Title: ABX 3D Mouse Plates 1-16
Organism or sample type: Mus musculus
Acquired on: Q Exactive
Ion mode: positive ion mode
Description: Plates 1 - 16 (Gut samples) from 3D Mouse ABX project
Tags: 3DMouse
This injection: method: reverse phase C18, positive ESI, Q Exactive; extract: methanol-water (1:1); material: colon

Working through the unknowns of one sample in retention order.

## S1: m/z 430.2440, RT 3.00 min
Small peaks, 0-5%	57.064 79.999 207.788 265.325
Mid-size peaks, 5-20%	70.065 [C4H8N+] 81.070 [C6H9+] 84.081 [C5H10N+ tetrahydropyridinium (piperidine type)] 115.039 [C5H7O3+ (*C(=O)CCC(=O)OC)] 206.123
Big peaks, 20-100%	123.117 [C9H15+] 159.065 [C7H11O4+ (*CCOC(=O)CCC(=O)OC)] 216.123 [C10H18NO4+] 430.244 [C21H36NO8+ (precursor)]
Result: Likely COC(=O)CCC(=O)OCCN1C(C)(C)CC(OC(=O)CCC(=O)OC)CC1(C)C (C21H35NO8, [M+H]+).
Chance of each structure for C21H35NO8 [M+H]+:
  COC(=O)CCC(=O)OCCN1C(C)(C)CC(OC(=O)CCC(=O)OC)CC1(C)C, p=0.75
  other, p=0.25

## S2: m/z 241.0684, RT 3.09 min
Small peaks, 0-5%	57.034 83.011 91.086 101.977 105.941 108.878 154.974 182.051 199.850 232.868
Big peaks, 20-100%	159.065 [C7H11O4+] 181.047 [C7H10NaO4+] 241.068 [C9H14NaO6+ (precursor)]
Result: Tentatively triacetin, CC(=O)OCC(COC(C)=O)OC(C)=O (C9H14O6, [M+Na]+).
Chance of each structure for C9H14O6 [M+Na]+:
  triacetin, CC(=O)OCC(COC(C)=O)OC(C)=O, p=0.69
  other, p=0.31

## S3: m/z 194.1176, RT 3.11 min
Small peaks, 0-5%	107.049 [C7H7O+] 136.047
Mid-size peaks, 5-20%	58.066 [C3H8N+]
Big peaks, 20-100%	135.044 [C8H7O2+] 194.118 [C11H16NO2+ (precursor)]
Result: Tentatively (4-carboxyphenyl)methyl-trimethylazanium, C[N+](C)(C)Cc1ccc(C(=O)O)cc1 (C11H16NO2, [M]+).
Chance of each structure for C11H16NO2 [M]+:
  (4-carboxyphenyl)methyl-trimethylazanium, C[N+](C)(C)Cc1ccc(C(=O)O)cc1, p=0.58
  (3-carboxyphenyl)methyl-trimethylazanium, C[N+](C)(C)Cc1cccc(C(=O)O)c1, p=0.06
  other, p=0.36

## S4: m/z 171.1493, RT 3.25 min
Small peaks, 0-5%	89.940 92.050 [C6H6N+] 93.057 107.950
Mid-size peaks, 5-20%	55.055 [C4H7+] 83.086 [C6H11+] 125.961 130.966
Big peaks, 20-100%	72.045 [C3H6NO+] 89.071 [C3H9N2O+] 148.977 171.149 [C9H19N2O+ (precursor)]
Result: Tentatively 3-Cyclohexyl-1,1-dimethylurea, CN(C)C(=O)NC1CCCCC1 (C9H18N2O, [M+H]+).
Chance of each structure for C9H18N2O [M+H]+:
  3-Cyclohexyl-1,1-dimethylurea, CN(C)C(=O)NC1CCCCC1, p=0.58
  other, p=0.42

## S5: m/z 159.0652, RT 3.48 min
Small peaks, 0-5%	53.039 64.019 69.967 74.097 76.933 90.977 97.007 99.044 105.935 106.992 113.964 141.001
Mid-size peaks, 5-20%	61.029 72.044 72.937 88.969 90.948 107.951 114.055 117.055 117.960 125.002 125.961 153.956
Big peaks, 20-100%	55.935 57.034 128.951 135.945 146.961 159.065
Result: Tentative composition C7H11O4+.

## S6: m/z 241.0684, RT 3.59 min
Small peaks, 0-5%	53.921 57.034
Big peaks, 20-100%	159.065 [C7H11O4+] 181.047 [C7H10NaO4+] 241.068 [C9H14NaO6+ (precursor)]
Result: Likely triacetin, CC(=O)OCC(COC(C)=O)OC(C)=O (C9H14O6, [M+Na]+).
Chance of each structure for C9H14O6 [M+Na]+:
  triacetin, CC(=O)OCC(COC(C)=O)OC(C)=O, p=0.78
  other, p=0.22

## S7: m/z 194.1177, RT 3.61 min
Small peaks, 0-5%	107.049 [C7H7O+] 136.048
Mid-size peaks, 5-20%	58.066 [C3H8N+]
Big peaks, 20-100%	135.044 [C8H7O2+] 194.118 [C11H16NO2+ (precursor)]
Result: Tentatively (4-carboxyphenyl)methyl-trimethylazanium, C[N+](C)(C)Cc1ccc(C(=O)O)cc1 (C11H16NO2, [M]+).
Chance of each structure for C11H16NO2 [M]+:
  (4-carboxyphenyl)methyl-trimethylazanium, C[N+](C)(C)Cc1ccc(C(=O)O)cc1, p=0.58
  (3-carboxyphenyl)methyl-trimethylazanium, C[N+](C)(C)Cc1cccc(C(=O)O)c1, p=0.06
  other, p=0.36

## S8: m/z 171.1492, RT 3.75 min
Small peaks, 0-5%	62.057 63.048 89.940 90.075 92.049 120.972
Mid-size peaks, 5-20%	55.055 [C4H7+] 83.086 [C6H11+] 93.057 107.950 125.961 130.967
Big peaks, 20-100%	72.045 [C3H6NO+] 89.071 [C3H9N2O+] 148.977 171.149 [C9H19N2O+ (precursor)]
Result: [M+H]+ of C9H18N2O; a weak lead is 3-Cyclohexyl-1,1-dimethylurea, CN(C)C(=O)NC1CCCCC1 or something close to it.
Chance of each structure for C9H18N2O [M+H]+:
  3-Cyclohexyl-1,1-dimethylurea, CN(C)C(=O)NC1CCCCC1, p=0.35
  other, p=0.65

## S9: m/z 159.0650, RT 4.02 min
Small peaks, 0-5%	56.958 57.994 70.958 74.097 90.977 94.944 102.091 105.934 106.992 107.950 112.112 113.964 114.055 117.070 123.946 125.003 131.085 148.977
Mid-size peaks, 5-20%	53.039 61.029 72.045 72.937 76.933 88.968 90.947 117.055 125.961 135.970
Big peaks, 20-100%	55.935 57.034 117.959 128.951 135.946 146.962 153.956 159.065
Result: Tentative composition C7H11O4+.

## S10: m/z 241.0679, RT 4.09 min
Small peaks, 0-5%	90.038 110.038 159.117
Big peaks, 20-100%	159.065 [C7H11O4+] 181.047 [C7H10NaO4+] 241.068 [C9H14NaO6+ (precursor)]
Result: Likely triacetin, CC(=O)OCC(COC(C)=O)OC(C)=O or a close isomer (C9H14O6, [M+Na]+).
Chance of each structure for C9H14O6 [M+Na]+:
  triacetin, CC(=O)OCC(COC(C)=O)OC(C)=O, p=0.44
  dimethyl 3-acetyloxypentanedioate, COC(=O)CC(CC(=O)OC)OC(C)=O, p=0.05
  other, p=0.51

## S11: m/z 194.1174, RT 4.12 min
Small peaks, 0-5%	107.049 [C7H7O+] 136.047 148.977
Big peaks, 20-100%	58.066 [C3H8N+] 135.044 [C8H7O2+] 194.118 [C11H16NO2+ (precursor)]
Result: Tentatively (4-carboxyphenyl)methyl-trimethylazanium, C[N+](C)(C)Cc1ccc(C(=O)O)cc1 (C11H16NO2, [M]+).
Chance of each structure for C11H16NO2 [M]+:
  (4-carboxyphenyl)methyl-trimethylazanium, C[N+](C)(C)Cc1ccc(C(=O)O)cc1, p=0.58
  (3-carboxyphenyl)methyl-trimethylazanium, C[N+](C)(C)Cc1cccc(C(=O)O)c1, p=0.06
  other, p=0.36

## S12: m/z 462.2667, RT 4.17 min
Small peaks, 0-5%	67.054 [C5H7+]
Mid-size peaks, 5-20%	69.066 81.070 [C6H9+] 95.086 [C7H11+] 107.086 [C8H11+] 131.085 [C10H11+] 133.101 [C10H13+] 136.022 [C7H6NS+] 145.101 [C11H13+] 157.101 [C12H13+] 179.955 199.148 [C15H19+] 211.147 [C16H19+] 213.163 [C16H21+] 225.164 [C17H21+] 239.179 [C18H23+] 241.196 [C18H25+] 309.259 342.779 390.166
Big peaks, 20-100%	126.022 [C2H8NO3S+] 159.117 [C12H15+] 208.064 [C7H14NO4S+] 209.132 [C16H17+] 227.143 [C16H19O+] 227.179 [C17H23+] 319.242 [C24H31+] 337.253 [C24H33O+] 462.267 [C26H40NO4S+ (precursor)]
Result: Tentative composition C26H40NO4S+.

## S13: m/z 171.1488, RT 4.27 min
Small peaks, 0-5%	55.055 [C4H7+] 71.930 72.937 90.947 92.050 93.057 128.951 129.952 146.961 147.962 157.101
Mid-size peaks, 5-20%	83.086 [C6H11+] 89.940 107.950 125.961
Big peaks, 20-100%	72.045 [C3H6NO+] 89.071 [C3H9N2O+] 130.966 148.977 171.149 [C9H19N2O+ (precursor)]
Result: [M+H]+ of C9H18N2O; a weak lead is 3-Cyclohexyl-1,1-dimethylurea, CN(C)C(=O)NC1CCCCC1 or something close to it.
Chance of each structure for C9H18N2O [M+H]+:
  3-Cyclohexyl-1,1-dimethylurea, CN(C)C(=O)NC1CCCCC1, p=0.35
  other, p=0.65

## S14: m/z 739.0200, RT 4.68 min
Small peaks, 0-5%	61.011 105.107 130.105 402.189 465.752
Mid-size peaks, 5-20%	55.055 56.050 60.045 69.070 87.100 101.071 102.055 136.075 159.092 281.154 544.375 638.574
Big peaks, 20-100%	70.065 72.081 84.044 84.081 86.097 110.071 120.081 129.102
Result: Fragments with one fitting formula: 159.092 C10H11N2+, 136.075 C8H10NO+, 120.081 C8H10N+, 110.071 C5H8N3+, 102.055 C4H8NO2+, 101.071 C4H9N2O+, 86.097 C5H12N+, 84.081 C5H10N+, 84.044 C4H6NO+, 72.081 C4H10N+, 70.065 C4H8N+, 69.070 C5H9+, 60.045 C2H6NO+, 56.050 C3H6N+, 55.055 C4H7+.

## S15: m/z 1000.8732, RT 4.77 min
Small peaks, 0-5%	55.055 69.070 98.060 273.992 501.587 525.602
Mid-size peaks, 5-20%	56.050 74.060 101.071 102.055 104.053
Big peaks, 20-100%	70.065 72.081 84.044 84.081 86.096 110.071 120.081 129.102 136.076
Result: Fragments with one fitting formula: 136.076 C8H10NO+, 129.102 C6H13N2O+, 120.081 C8H10N+, 110.071 C5H8N3+, 102.055 C4H8NO2+, 101.071 C4H9N2O+, 86.096 C5H12N+, 84.081 C5H10N+, 84.044 C4H6NO+, 74.060 C3H8NO+, 72.081 C4H10N+, 70.065 C4H8N+, 56.050 C3H6N+.

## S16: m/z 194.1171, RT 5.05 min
Small peaks, 0-5%	107.049 [C7H7O+] 136.048 148.977 149.059
Big peaks, 20-100%	58.066 [C3H8N+] 135.044 [C8H7O2+] 194.118 [C11H16NO2+ (precursor)]
Result: Tentatively (4-carboxyphenyl)methyl-trimethylazanium, C[N+](C)(C)Cc1ccc(C(=O)O)cc1 (C11H16NO2, [M]+).
Chance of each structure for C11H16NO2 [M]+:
  (4-carboxyphenyl)methyl-trimethylazanium, C[N+](C)(C)Cc1ccc(C(=O)O)cc1, p=0.58
  (3-carboxyphenyl)methyl-trimethylazanium, C[N+](C)(C)Cc1cccc(C(=O)O)c1, p=0.06
  other, p=0.36
